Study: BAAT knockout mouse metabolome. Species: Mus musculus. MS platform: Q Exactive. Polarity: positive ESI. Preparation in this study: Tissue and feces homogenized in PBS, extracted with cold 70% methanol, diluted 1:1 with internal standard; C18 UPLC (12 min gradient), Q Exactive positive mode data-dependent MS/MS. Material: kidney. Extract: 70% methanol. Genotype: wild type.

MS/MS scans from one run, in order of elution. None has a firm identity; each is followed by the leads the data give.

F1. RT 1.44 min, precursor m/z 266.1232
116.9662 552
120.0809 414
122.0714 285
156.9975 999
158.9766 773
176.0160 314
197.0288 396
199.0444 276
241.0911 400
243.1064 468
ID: Tentative composition C11H16N5O3+. This scan alone may not settle the call. Some main peaks are unassigned, so the spectrum may be mixed.

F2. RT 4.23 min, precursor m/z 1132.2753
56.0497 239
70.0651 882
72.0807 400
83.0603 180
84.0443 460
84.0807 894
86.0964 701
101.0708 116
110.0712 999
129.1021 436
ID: Low-mass fragments fit 110.0712 C5H8N3+, 86.0964 C5H12N+, 84.0807 C5H10N+, 84.0443 C4H6NO+, 70.0651 C4H8N+. Formula: undetermined. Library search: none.

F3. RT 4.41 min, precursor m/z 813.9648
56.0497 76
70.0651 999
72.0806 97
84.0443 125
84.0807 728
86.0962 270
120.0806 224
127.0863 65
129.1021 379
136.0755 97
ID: Low-mass fragments fit 129.1021 C6H13N2O+, 120.0806 C8H10N+, 86.0962 C5H12N+, 84.0807 C5H10N+, 70.0651 C4H8N+. Formula: undetermined. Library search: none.

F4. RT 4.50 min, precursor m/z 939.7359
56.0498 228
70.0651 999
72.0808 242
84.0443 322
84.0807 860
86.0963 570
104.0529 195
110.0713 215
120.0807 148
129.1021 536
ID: Low-mass fragments fit 129.1021 C6H13N2O+, 86.0963 C5H12N+, 84.0807 C5H10N+, 84.0443 C4H6NO+, 70.0651 C4H8N+. Formula: undetermined. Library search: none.

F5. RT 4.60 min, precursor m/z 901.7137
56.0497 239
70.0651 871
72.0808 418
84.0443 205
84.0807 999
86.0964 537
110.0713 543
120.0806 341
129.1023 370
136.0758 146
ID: Low-mass fragments fit 110.0713 C5H8N3+, 86.0964 C5H12N+, 84.0807 C5H10N+, 72.0808 C4H10N+, 70.0651 C4H8N+. Formula: undetermined. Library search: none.

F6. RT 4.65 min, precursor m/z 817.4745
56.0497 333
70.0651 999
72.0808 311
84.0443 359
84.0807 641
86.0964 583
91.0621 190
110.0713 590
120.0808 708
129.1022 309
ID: Low-mass fragments fit 120.0808 C8H10N+, 110.0713 C5H8N3+, 86.0964 C5H12N+, 84.0807 C5H10N+, 70.0651 C4H8N+. Formula: undetermined. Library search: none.

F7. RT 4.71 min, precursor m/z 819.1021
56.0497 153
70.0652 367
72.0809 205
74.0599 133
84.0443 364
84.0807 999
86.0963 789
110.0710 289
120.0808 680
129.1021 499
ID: Low-mass fragments fit 129.1021 C6H13N2O+, 120.0808 C8H10N+, 86.0963 C5H12N+, 84.0807 C5H10N+, 70.0652 C4H8N+. Formula: undetermined. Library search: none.

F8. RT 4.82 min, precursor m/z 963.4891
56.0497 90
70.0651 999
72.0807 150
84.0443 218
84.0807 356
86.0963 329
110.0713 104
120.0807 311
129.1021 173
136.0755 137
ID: Tentative composition C42H67N12O14+. Estimated probability 0.60.

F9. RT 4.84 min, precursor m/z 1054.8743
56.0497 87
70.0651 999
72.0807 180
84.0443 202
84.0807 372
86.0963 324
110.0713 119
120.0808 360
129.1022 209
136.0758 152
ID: Low-mass fragments fit 129.1022 C6H13N2O+, 120.0808 C8H10N+, 86.0963 C5H12N+, 84.0807 C5H10N+, 70.0651 C4H8N+. Formula: undetermined. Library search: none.

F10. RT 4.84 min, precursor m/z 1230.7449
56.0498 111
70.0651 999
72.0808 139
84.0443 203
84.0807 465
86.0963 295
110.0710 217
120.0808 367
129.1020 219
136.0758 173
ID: Low-mass fragments fit 129.1020 C6H13N2O+, 120.0808 C8H10N+, 86.0963 C5H12N+, 84.0807 C5H10N+, 70.0651 C4H8N+. Formula: undetermined. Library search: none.

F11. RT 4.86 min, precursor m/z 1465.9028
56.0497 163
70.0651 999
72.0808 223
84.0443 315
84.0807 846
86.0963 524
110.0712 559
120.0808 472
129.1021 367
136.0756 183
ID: Low-mass fragments fit 120.0808 C8H10N+, 110.0712 C5H8N3+, 86.0963 C5H12N+, 84.0807 C5H10N+, 70.0651 C4H8N+. Formula: undetermined. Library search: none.

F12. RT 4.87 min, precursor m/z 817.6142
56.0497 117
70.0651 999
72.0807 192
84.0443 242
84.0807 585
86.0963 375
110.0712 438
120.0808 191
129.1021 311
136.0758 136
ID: Low-mass fragments fit 129.1021 C6H13N2O+, 110.0712 C5H8N3+, 86.0963 C5H12N+, 84.0807 C5H10N+, 70.0651 C4H8N+. Formula: undetermined. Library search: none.

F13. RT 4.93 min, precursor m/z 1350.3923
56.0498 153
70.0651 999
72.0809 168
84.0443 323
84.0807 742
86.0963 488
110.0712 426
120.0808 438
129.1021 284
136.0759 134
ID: Low-mass fragments fit 120.0808 C8H10N+, 110.0712 C5H8N3+, 86.0963 C5H12N+, 84.0807 C5H10N+, 70.0651 C4H8N+. Formula: undetermined. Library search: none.

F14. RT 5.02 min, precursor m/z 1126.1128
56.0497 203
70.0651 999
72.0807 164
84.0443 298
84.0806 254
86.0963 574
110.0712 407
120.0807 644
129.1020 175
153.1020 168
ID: Low-mass fragments fit 120.0807 C8H10N+, 110.0712 C5H8N3+, 86.0963 C5H12N+, 84.0443 C4H6NO+, 70.0651 C4H8N+. Formula: undetermined. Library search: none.

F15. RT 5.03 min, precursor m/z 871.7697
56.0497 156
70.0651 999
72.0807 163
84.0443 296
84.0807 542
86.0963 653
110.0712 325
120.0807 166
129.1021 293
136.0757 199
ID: Low-mass fragments fit 110.0712 C5H8N3+, 86.0963 C5H12N+, 84.0807 C5H10N+, 84.0443 C4H6NO+, 70.0651 C4H8N+. Formula: undetermined. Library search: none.

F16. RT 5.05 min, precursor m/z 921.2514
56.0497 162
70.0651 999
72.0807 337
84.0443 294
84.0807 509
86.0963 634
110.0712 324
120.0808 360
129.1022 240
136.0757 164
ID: Low-mass fragments fit 120.0808 C8H10N+, 86.0963 C5H12N+, 84.0807 C5H10N+, 72.0807 C4H10N+, 70.0651 C4H8N+. Formula: undetermined. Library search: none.

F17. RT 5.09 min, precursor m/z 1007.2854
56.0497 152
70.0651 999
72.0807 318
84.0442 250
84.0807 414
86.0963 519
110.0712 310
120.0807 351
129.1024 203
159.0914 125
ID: Low-mass fragments fit 120.0807 C8H10N+, 86.0963 C5H12N+, 84.0807 C5H10N+, 72.0807 C4H10N+, 70.0651 C4H8N+. Formula: undetermined. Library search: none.

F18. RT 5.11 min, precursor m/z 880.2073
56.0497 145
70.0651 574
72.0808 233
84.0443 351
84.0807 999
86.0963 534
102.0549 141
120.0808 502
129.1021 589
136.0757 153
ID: Low-mass fragments fit 129.1021 C6H13N2O+, 120.0808 C8H10N+, 86.0963 C5H12N+, 84.0807 C5H10N+, 70.0651 C4H8N+. Formula: undetermined. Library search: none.

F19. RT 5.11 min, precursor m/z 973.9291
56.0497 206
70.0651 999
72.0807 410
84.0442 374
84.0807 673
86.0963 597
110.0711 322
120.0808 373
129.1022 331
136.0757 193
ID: Low-mass fragments fit 86.0963 C5H12N+, 84.0807 C5H10N+, 84.0442 C4H6NO+, 72.0807 C4H10N+, 70.0651 C4H8N+. Formula: undetermined. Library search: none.

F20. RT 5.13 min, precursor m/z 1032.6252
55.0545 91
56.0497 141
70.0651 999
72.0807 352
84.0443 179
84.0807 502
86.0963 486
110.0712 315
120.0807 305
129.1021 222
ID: Low-mass fragments fit 110.0712 C5H8N3+, 86.0963 C5H12N+, 84.0807 C5H10N+, 72.0807 C4H10N+, 70.0651 C4H8N+. Formula: undetermined. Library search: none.

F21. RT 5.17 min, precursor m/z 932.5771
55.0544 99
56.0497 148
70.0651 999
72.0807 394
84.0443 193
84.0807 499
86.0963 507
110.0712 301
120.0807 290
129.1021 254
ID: Low-mass fragments fit 110.0712 C5H8N3+, 86.0963 C5H12N+, 84.0807 C5H10N+, 72.0807 C4H10N+, 70.0651 C4H8N+. Formula: undetermined. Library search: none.

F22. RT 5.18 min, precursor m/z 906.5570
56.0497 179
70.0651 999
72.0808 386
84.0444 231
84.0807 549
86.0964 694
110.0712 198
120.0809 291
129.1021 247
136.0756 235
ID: Low-mass fragments fit 120.0809 C8H10N+, 86.0964 C5H12N+, 84.0807 C5H10N+, 72.0808 C4H10N+, 70.0651 C4H8N+. Formula: undetermined. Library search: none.

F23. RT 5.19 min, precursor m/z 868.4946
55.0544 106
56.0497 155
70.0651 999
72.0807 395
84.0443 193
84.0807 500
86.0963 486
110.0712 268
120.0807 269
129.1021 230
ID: Low-mass fragments fit 120.0807 C8H10N+, 86.0963 C5H12N+, 84.0807 C5H10N+, 72.0807 C4H10N+, 70.0651 C4H8N+. Formula: undetermined. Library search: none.

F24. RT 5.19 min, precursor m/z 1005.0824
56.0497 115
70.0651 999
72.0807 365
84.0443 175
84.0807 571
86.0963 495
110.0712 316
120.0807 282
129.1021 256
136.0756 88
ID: Low-mass fragments fit 110.0712 C5H8N3+, 86.0963 C5H12N+, 84.0807 C5H10N+, 72.0807 C4H10N+, 70.0651 C4H8N+. Formula: undetermined. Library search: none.

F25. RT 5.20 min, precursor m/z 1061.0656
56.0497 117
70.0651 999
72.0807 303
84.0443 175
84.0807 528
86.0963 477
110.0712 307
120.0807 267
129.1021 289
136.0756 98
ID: Low-mass fragments fit 110.0712 C5H8N3+, 86.0963 C5H12N+, 84.0807 C5H10N+, 72.0807 C4H10N+, 70.0651 C4H8N+. Formula: undetermined. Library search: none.

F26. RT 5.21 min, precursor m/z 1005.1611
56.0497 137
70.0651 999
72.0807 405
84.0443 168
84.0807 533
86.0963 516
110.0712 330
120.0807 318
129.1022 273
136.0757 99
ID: Low-mass fragments fit 110.0712 C5H8N3+, 86.0963 C5H12N+, 84.0807 C5H10N+, 72.0807 C4H10N+, 70.0651 C4H8N+. Formula: undetermined. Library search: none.

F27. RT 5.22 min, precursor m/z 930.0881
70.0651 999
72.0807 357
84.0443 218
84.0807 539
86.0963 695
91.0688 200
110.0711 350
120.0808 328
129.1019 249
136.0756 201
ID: Low-mass fragments fit 110.0711 C5H8N3+, 86.0963 C5H12N+, 84.0807 C5H10N+, 72.0807 C4H10N+, 70.0651 C4H8N+. Formula: undetermined. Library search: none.

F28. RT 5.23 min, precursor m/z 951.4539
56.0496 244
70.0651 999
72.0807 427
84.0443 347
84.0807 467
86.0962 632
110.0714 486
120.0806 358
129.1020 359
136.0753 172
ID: Low-mass fragments fit 110.0714 C5H8N3+, 86.0962 C5H12N+, 84.0807 C5H10N+, 72.0807 C4H10N+, 70.0651 C4H8N+. Formula: undetermined. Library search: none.

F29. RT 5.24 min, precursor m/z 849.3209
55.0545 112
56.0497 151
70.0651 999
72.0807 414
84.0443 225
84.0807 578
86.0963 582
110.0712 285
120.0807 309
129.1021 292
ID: Low-mass fragments fit 120.0807 C8H10N+, 86.0963 C5H12N+, 84.0807 C5H10N+, 72.0807 C4H10N+, 70.0651 C4H8N+. Formula: undetermined. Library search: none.

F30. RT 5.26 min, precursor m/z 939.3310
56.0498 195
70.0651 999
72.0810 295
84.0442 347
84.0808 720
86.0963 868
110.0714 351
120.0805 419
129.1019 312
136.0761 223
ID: Low-mass fragments fit 120.0805 C8H10N+, 110.0714 C5H8N3+, 86.0963 C5H12N+, 84.0808 C5H10N+, 70.0651 C4H8N+. Formula: undetermined. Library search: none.

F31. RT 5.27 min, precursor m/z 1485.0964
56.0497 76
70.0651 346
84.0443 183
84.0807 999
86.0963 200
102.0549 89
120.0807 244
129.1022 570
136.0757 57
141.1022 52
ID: Low-mass fragments fit 129.1022 C6H13N2O+, 120.0807 C8H10N+, 86.0963 C5H12N+, 84.0807 C5H10N+, 70.0651 C4H8N+. Formula: undetermined. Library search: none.

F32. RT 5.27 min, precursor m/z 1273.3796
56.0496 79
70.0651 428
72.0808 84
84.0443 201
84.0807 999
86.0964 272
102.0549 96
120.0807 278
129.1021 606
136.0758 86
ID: Low-mass fragments fit 129.1021 C6H13N2O+, 120.0807 C8H10N+, 86.0964 C5H12N+, 84.0807 C5H10N+, 70.0651 C4H8N+. Formula: undetermined. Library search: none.

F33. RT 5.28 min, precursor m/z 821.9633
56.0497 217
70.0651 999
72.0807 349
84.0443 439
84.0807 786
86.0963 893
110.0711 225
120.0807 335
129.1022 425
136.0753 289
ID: Low-mass fragments fit 129.1022 C6H13N2O+, 86.0963 C5H12N+, 84.0807 C5H10N+, 84.0443 C4H6NO+, 70.0651 C4H8N+. Formula: undetermined. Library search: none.

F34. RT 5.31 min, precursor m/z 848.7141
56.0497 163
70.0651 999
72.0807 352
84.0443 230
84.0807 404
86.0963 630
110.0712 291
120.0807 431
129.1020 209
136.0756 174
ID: Low-mass fragments fit 120.0807 C8H10N+, 86.0963 C5H12N+, 84.0807 C5H10N+, 72.0807 C4H10N+, 70.0651 C4H8N+. Formula: undetermined. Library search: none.
